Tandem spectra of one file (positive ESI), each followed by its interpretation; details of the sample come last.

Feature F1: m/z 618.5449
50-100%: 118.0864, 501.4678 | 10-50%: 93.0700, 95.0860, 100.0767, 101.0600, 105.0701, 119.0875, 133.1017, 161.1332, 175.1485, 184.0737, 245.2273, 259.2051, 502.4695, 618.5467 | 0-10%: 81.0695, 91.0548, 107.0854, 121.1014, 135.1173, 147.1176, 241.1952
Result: Tentative formulas, best first: C39H72NO4+ 0.82. Assuming C39H72NO4+: main product ions: 501.4678 C34H61O2+, 259.2051 C18H27O+, 245.2273 C18H29+, 241.1952 C18H25+, 175.1485 C13H19+, 161.1332 C12H17+, 147.1176 C11H15+, 135.1173 C10H15+, 133.1017 C10H13+, 121.1014 C9H13+, 107.0854 C8H11+, 105.0701 C8H9+, 101.0600 C5H9O2+, 95.0860 C7H11+, 93.0700 C7H9+, 91.0548 C7H7+, 81.0695 C6H9+. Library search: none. Eluted at 1410 s.

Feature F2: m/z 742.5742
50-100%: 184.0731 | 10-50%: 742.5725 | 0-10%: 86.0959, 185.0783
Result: Likely formula C42H80NO7P ([M+H]+, ion C42H81NO7P+). Likely class: Glycerophospholipids. Estimated probability 0.90. Eluted at 1244 s.

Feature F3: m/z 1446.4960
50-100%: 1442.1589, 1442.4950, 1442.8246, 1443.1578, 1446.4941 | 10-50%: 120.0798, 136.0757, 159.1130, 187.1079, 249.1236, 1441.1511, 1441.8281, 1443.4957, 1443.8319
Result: Small ions: 159.1130 C7H15N2O2+, 136.0757 C8H10NO+. Possible markers: 136.0757 (tyrosine immonium). No formula scored well. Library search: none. Eluted at 433 s.

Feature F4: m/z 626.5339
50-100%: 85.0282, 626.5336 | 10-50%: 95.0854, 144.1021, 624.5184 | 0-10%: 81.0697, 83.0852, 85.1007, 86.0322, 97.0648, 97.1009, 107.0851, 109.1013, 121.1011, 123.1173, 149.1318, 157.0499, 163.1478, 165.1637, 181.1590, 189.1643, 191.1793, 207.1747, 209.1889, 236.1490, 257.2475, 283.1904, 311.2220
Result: Tentative formulas, best first: C37H72NO6+ 0.83. Assuming C37H72NO6+: main product ions: 311.2220 C18H31O4+, 207.1747 C14H23O+, 189.1643 C14H21+, 165.1637 C12H21+, 123.1173 C9H15+, 109.1013 C8H13+, 95.0854 C7H11+, 85.0282 C4H5O2+, 81.0697 C6H9+. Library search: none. Eluted at 1213 s.

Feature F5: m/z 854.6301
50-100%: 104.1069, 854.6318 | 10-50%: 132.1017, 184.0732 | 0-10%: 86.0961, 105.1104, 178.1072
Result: Small ions: 104.1069 C5H14NO+, 86.0961 C5H12N+. Possible markers: 104.1069 (choline). No formula scored well. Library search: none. Eluted at 1219 s.

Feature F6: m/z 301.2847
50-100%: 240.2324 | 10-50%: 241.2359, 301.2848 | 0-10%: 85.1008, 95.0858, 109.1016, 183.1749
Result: [M+H]+ of C17H36N2O2; probably lauramidopropyl dimethylamine oxide, CCCCCCCCCCCC(=O)NCCC[N+](C)(C)[O-] or a near isomer. Estimated probability 0.76. Eluted at 643 s.
Structure candidates for C17H36N2O2 [M+H]+, most likely first: lauramidopropyl dimethylamine oxide, CCCCCCCCCCCC(=O)NCCC[N+](C)(C)[O-] (76%); other (24%)
Peak assignments: m/z 85.1008 C6H13+; m/z 95.0858 C7H11+; m/z 109.1016 C8H13+; m/z 183.1749 C12H23O+; m/z 240.2324 C15H30NO+; m/z 301.2848 C17H37N2O2+ (precursor)

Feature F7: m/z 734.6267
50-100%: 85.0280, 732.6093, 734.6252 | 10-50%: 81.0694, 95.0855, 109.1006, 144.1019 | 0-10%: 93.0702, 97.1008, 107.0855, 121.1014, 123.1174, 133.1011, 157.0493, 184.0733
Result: Best ion formula, uncertain: C45H84NO6+. Estimated probability 0.54. Eluted at 1405 s.
Peak assignments: m/z 81.0694 C6H9+; m/z 85.0280 C4H5O2+; m/z 93.0702 C7H9+; m/z 95.0855 C7H11+; m/z 97.1008 C7H13+; m/z 107.0855 C8H11+; m/z 109.1006 C8H13+; m/z 121.1014 C9H13+; m/z 123.1174 C9H15+; m/z 133.1011 C10H13+; m/z 144.1019 C7H14NO2+; m/z 157.0493 C7H9O4+; m/z 734.6252 C45H84NO6+ (precursor)

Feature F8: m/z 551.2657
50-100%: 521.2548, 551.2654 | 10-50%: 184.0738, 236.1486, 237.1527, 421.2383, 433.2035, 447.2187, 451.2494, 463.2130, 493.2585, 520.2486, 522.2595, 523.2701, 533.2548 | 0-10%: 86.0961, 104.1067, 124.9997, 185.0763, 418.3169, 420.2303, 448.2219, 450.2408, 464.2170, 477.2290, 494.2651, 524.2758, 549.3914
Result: Losses from the precursor: H2O to 533.2548, CO to 523.2701, CH2O to 521.2548. Tentative formulas, best first: C31H37F2N4OS+ 0.74. If right, neutral C31H36F2N4OS, [M+H]+. Assuming C31H37F2N4OS+: assigned ions: 533.2548 C31H35F2N4S+, 523.2701 C30H37F2N4S+, 521.2548 C30H35F2N4S+, 494.2651 C29H37FN3OS+, 451.2494 C29H31N4O+, 447.2187 C26H31N4OS+, 433.2035 C25H29N4OS+, 237.1527 C9H19F2N4O+, 236.1486 C11H23FNOS+, 104.1067 C5H14NO+, 86.0961 C5H12N+. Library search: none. Eluted at 809 s.

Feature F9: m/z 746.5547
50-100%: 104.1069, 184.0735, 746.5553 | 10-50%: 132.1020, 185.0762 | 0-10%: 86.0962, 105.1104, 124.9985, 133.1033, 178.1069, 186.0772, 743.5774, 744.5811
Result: Small ions: 132.1020 C6H14NO2+, 104.1069 C5H14NO+, 86.0962 C5H12N+. Possible markers: 104.1069 (choline). No formula scored well. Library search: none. Eluted at 1192 s.

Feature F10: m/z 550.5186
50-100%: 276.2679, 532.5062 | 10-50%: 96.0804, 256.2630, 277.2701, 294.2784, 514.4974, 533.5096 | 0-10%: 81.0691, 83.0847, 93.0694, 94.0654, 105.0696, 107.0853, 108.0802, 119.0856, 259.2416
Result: Tentatively the lipid Cer 35:2;O2 (C35H67NO3, [M+H]+). Estimated probability 0.51. Eluted at 1307 s.
Peak assignments: m/z 81.0691 C6H9+; m/z 83.0847 C6H11+; m/z 93.0694 C7H9+; m/z 94.0654 C6H8N+; m/z 96.0804 C6H10N+; m/z 105.0696 C8H9+; m/z 107.0853 C8H11+; m/z 108.0802 C7H10N+; m/z 119.0856 C9H11+; m/z 256.2630 C16H34NO+; m/z 259.2416 C19H31+; m/z 276.2679 C19H34N+; m/z 294.2784 C19H36NO+; m/z 514.4974 C35H64NO+; m/z 532.5062 C35H66NO2+

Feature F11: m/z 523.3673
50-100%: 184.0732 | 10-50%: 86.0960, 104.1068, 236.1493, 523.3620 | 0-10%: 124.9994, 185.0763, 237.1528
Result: Small ions: 104.1068 C5H14NO+, 86.0960 C5H12N+. Possible markers: 104.1068 (choline). No formula scored well. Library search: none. Eluted at 776 s.

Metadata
Species: Orbicella faveolata
MS platform: impact II
Preparation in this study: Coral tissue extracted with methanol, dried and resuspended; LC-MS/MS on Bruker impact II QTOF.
Study design: Extracts of the stony coral Orbicella faveolata collected in the field at several reef sites and seasons, comparing corals healthy or affected by stony coral tissue loss disease (SCTLD). Some diseased corals were treated with amoxicillin, epoxy or both. The study explores metabolome differences linked to disease state and treatment.
Setting: Looe
Time: Winter
Material: coral tissue extract
Health: healthy (SCTLD absent)
Project: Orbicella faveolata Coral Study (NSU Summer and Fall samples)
